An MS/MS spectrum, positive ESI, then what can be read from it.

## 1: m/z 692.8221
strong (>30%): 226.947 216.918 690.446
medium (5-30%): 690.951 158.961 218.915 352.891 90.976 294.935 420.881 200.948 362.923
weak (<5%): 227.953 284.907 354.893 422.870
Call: Reads as inorganic or metal-containing ion. (p = 0.80). Elutes at 10.5 min.

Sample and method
Source given for the study: Marine Sediment
Acquired on: impact
Study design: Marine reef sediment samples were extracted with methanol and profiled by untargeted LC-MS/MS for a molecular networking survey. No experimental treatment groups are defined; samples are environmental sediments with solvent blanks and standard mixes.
Extract: 50% methanol
Material: marine reef sediment
Method: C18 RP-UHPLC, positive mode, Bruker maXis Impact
Study: SEED Sediment Samples Dec 2018
MassIVE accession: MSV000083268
